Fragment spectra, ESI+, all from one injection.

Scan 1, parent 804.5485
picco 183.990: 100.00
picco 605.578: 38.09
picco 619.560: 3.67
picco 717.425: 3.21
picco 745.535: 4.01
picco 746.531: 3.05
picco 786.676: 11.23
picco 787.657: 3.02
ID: Best ion formula, uncertain: C46H79NO8P+. A better scan would help confirm this. It comes off at 48.3 min.

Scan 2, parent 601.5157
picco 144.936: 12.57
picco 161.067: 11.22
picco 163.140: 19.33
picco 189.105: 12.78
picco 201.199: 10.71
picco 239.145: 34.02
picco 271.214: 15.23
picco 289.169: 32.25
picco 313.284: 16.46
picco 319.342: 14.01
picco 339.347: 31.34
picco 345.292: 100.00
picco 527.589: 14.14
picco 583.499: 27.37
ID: The ion is C39H69O4+. A better scan would help confirm this. It comes off at 47.0 min.

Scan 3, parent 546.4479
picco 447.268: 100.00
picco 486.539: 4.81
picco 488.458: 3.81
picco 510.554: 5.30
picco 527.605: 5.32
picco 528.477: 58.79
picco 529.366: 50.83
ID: Best ion formula, uncertain: C34H60NO4+. A better scan would help confirm this. Much of the strong signal is not assigned to this ion. It comes off at 47.1 min.

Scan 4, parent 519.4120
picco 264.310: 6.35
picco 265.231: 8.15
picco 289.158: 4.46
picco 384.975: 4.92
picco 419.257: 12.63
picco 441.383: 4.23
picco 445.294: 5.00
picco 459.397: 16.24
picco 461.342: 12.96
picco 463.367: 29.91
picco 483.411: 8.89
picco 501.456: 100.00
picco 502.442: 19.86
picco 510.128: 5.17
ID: Best ion formula, uncertain: C31H55N2O4+. A better scan would help confirm this. It comes off at 47.6 min.

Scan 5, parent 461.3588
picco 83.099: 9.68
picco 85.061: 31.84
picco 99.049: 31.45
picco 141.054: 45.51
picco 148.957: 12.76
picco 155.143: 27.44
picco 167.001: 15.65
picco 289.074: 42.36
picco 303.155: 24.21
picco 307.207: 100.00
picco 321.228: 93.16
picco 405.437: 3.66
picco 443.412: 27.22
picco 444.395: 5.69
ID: Best ion formula, uncertain: C29H49O4+. A better scan would help confirm this. Much of the strong signal is not assigned to this ion. It comes off at 47.3 min.

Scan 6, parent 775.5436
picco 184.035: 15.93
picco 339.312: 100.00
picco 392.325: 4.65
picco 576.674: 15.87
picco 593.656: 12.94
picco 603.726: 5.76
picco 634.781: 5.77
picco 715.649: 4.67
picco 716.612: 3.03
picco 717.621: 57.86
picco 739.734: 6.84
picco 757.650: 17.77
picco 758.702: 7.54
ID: Best ion formula, uncertain: C42H80O10P+. A better scan would help confirm this. Much of the strong signal is not assigned to this ion. It comes off at 47.9 min.

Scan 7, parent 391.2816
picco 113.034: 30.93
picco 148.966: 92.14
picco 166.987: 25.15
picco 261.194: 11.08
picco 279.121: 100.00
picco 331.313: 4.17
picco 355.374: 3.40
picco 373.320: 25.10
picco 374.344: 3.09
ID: Best ion formula, uncertain: C24H39O4+. A better scan would help confirm this. Much of the strong signal is not assigned to this ion. It comes off at 47.3 min.

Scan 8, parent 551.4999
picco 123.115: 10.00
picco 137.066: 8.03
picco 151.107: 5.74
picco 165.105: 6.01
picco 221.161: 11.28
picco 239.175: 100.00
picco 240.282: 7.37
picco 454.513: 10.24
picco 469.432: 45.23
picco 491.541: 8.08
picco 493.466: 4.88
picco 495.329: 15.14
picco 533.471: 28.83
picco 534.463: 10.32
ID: The ion is C35H67O4+. A better scan would help confirm this. It comes off at 48.1 min.

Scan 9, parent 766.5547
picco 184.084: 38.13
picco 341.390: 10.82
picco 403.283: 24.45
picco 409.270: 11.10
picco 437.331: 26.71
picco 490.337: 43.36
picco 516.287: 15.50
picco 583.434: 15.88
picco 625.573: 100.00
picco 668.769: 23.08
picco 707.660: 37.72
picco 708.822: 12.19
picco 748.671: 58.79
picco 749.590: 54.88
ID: Best ion formula, uncertain: C40H81NO10P+. It comes off at 47.1 min.

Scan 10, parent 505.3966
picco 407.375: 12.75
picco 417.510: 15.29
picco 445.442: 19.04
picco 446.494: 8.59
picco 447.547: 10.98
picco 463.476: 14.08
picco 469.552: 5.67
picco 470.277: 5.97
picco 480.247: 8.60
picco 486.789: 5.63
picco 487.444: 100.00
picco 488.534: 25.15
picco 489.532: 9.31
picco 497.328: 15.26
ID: Best ion formula, uncertain: C30H53N2O4+. A better scan would help confirm this. It comes off at 48.0 min.

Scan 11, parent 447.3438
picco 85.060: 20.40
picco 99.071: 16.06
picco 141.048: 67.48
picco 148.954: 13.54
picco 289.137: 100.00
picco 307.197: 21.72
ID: Best ion formula, uncertain: C28H47O4+. A better scan would help confirm this. Much of the strong signal is not assigned to this ion. It comes off at 47.7 min.

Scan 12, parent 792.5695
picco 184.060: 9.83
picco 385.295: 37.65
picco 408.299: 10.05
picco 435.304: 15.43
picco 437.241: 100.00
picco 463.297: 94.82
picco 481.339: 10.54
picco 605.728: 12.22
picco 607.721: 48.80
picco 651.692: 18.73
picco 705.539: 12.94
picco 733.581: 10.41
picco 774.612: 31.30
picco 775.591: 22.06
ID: Best ion formula, uncertain: C42H83NO10P+. A better scan would help confirm this. It comes off at 47.7 min.

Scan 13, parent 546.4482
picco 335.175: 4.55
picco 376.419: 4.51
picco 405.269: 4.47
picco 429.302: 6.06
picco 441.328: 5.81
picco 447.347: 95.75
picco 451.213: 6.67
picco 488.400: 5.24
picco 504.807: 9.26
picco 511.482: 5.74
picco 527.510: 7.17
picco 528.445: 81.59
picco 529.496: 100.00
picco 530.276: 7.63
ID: Best ion formula, uncertain: C34H60NO4+. It comes off at 48.2 min.

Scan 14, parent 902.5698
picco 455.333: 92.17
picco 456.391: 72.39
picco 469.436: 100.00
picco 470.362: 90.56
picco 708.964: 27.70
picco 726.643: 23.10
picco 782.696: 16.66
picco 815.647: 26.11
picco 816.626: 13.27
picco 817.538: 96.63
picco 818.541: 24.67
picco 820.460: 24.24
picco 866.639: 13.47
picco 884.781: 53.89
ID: Best ion formula, uncertain: C47H85NO13P+. A better scan would help confirm this. It comes off at 47.5 min.

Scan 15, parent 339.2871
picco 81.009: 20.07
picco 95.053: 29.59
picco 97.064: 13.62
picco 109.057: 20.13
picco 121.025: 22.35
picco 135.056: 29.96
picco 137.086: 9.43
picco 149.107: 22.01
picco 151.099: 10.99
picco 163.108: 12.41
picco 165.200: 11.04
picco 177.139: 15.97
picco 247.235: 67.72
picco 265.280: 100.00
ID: The ion is C21H39O3+. A better scan would help confirm this. Much of the strong signal is not assigned to this ion. It comes off at 47.5 min.

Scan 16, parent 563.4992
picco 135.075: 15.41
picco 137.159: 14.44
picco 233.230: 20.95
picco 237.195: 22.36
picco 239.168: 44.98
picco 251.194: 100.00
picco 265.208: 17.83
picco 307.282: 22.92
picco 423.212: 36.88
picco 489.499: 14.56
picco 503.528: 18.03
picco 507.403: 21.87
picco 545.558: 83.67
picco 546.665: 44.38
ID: The ion is C36H67O4+. A better scan would help confirm this. It comes off at 46.7 min.

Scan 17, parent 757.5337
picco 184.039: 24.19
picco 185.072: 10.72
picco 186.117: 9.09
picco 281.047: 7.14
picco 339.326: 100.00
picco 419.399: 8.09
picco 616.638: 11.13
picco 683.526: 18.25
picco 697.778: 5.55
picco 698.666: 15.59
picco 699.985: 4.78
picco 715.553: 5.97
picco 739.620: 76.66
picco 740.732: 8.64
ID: Best ion formula, uncertain: C42H78O9P+. A better scan would help confirm this. It comes off at 48.2 min.

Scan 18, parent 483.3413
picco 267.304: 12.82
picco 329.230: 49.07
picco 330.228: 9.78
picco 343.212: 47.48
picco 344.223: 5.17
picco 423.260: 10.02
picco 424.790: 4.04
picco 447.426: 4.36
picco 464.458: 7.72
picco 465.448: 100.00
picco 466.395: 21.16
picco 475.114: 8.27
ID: The ion is C29H48NaO4+. A better scan would help confirm this. It comes off at 47.6 min.

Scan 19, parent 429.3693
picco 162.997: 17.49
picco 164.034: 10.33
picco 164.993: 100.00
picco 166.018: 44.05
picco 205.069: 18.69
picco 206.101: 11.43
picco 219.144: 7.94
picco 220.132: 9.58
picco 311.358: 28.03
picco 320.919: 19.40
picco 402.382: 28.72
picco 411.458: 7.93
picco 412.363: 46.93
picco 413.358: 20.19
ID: The ion is C29H49O2+. A better scan would help confirm this. Much of the strong signal is not assigned to this ion. It comes off at 46.9 min.

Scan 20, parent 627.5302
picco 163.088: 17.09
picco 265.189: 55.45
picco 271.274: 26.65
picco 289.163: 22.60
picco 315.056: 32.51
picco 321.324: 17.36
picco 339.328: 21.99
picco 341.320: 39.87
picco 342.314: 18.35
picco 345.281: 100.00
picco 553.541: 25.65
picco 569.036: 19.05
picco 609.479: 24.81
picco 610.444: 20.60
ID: Best ion formula, uncertain: C41H71O4+. It comes off at 48.0 min.

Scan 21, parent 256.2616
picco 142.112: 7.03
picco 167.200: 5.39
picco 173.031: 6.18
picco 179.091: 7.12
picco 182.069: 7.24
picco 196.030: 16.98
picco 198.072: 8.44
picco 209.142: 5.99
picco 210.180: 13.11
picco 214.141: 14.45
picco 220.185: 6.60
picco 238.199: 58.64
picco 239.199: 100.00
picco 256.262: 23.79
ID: The ion is C16H34NO+. A better scan would help confirm this. Much of the strong signal is not assigned to this ion. It comes off at 47.4 min.

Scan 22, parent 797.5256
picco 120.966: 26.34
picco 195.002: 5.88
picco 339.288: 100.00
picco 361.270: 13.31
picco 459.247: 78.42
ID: Best ion formula, uncertain: C42H79NaO10P+. It comes off at 47.8 min.
Assigned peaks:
195.002 C3H9NaO6P+
339.288 C21H39O3+
361.270 C21H38NaO3+
459.247 C21H41NaO7P+

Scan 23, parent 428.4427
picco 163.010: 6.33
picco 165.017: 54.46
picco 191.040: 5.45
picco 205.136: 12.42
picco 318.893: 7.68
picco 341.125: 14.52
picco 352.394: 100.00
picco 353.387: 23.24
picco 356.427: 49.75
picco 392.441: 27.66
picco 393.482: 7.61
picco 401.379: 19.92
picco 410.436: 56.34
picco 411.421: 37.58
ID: Best ion formula, uncertain: C27H58NO2+. It comes off at 46.6 min.

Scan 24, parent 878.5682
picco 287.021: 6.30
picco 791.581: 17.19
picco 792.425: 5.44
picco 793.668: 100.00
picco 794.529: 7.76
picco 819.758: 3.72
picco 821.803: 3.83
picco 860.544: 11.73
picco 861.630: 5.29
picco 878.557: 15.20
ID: Best ion formula, uncertain: C45H85NO13P+. This ion alone may not settle the call. Much of the strong signal is not assigned to this ion. It comes off at 47.1 min.

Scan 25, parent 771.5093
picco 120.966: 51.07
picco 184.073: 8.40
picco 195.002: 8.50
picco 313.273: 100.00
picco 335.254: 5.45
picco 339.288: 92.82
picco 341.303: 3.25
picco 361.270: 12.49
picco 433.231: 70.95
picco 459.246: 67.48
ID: Best ion formula, uncertain: C40H77NaO10P+. It comes off at 47.3 min.
Assigned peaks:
195.002 C3H9NaO6P+
313.273 C19H37O3+
335.254 C19H36NaO3+
339.288 C21H39O3+
361.270 C21H38NaO3+
433.231 C19H39NaO7P+
459.246 C21H41NaO7P+

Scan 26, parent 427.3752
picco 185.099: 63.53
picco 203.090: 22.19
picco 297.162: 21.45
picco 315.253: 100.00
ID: Best ion formula, uncertain: C26H51O4+. Much of the strong signal is not assigned to this ion. It comes off at 47.9 min.

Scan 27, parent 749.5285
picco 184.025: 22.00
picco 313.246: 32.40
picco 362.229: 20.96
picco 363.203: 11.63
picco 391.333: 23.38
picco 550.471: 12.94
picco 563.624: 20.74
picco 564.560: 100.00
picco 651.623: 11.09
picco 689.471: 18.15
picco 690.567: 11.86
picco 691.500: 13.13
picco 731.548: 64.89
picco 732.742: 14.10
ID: Best ion formula, uncertain: C40H78O10P+. A better scan would help confirm this. It comes off at 47.6 min.

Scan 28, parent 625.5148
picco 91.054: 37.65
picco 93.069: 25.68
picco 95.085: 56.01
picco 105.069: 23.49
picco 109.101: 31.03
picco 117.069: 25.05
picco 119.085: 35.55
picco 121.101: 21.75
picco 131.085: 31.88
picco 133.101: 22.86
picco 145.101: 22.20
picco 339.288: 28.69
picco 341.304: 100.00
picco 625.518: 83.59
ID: Best ion formula, uncertain: C41H69O4+. It comes off at 47.5 min.
Assigned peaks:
91.054 C7H7+
93.069 C7H9+
95.085 C7H11+
105.069 C8H9+
109.101 C8H13+
117.069 C9H9+
119.085 C9H11+
121.101 C9H13+
131.085 C10H11+
133.101 C10H13+
145.101 C11H13+
339.288 C21H39O3+
341.304 C21H41O3+
625.518 precursor

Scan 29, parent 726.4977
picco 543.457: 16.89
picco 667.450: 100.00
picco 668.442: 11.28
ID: C38H74NNaO8P+; most likely C38H74NO8P as [M+Na]+. No structure assigned. Likely class: Glycerophospholipids. A better scan would help confirm this. Estimated probability 0.81. It comes off at 46.9 min.

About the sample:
Sample origin: Homo sapiens
Instrument: LTQ Orbitrap Velos
Sample: method: lipidomics, positive mode; material: Calu-3 2B4 cells; time: 24 hours; treatment: mock infection
Data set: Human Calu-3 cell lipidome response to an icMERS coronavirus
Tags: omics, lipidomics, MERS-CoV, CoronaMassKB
